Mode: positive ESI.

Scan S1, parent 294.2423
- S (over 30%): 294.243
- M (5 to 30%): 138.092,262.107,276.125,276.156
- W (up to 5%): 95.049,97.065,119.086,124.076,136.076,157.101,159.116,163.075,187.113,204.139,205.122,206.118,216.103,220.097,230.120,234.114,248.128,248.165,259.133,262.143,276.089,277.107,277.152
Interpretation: Low-mass fragments fit 138.092 C8H12NO+, 136.076 C8H10NO+, 124.076 C7H10NO+, 119.086 C9H11+, 97.065 C6H9O+, 95.049 C6H7O+. Eluted at 5.1 min.

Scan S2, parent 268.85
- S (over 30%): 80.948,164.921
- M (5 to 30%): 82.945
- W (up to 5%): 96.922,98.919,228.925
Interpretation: Likely inorganic or metal-containing ion. Eluted at 0.6 min.

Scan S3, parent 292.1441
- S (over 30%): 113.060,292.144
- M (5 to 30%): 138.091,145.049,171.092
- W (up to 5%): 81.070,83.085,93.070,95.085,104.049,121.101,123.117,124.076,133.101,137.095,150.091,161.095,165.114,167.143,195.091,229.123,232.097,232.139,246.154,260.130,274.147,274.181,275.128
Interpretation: Low-mass fragments fit 171.092 C11H11N2+, 138.091 C8H12NO+, 113.060 C6H9O2+, 104.049 C7H6N+, 93.070 C7H9+. Eluted at 7.5 min.

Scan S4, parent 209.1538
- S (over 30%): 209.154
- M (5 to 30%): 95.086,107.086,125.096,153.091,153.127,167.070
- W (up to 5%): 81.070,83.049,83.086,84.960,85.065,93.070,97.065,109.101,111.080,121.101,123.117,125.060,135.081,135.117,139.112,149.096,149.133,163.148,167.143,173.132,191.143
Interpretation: Low-mass fragments fit 163.148 C12H19+, 153.127 C10H17O+, 153.091 C9H13O2+, 149.133 C11H17+, 149.096 C10H13O+, 139.112 C9H15O+, 135.117 C10H15+, 135.081 C9H11O+, 125.096 C8H13O+, 125.060 C7H9O2+, 123.117 C9H15+, 121.101 C9H13+, 111.080 C7H11O+, 109.101 C8H13+, 107.086 C8H11+, 97.065 C6H9O+, 95.086 C7H11+, 93.070 C7H9+, 85.065 C5H9O+, 83.086 C6H11+, 83.049 C5H7O+, 81.070 C6H9+. Eluted at 9.6 min.

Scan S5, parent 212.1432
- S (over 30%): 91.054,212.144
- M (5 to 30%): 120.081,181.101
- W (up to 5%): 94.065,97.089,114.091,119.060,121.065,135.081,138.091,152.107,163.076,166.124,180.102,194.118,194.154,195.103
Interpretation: Low-mass fragments fit 120.081 C8H10N+, 91.054 C7H7+. Eluted at 4.9 min.

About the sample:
Source given for the study: environmental samples
Mass spectrometer: Q Exactive
Setting: coral reef, Moorea
Extract: solid-phase extraction (PPL)
Material: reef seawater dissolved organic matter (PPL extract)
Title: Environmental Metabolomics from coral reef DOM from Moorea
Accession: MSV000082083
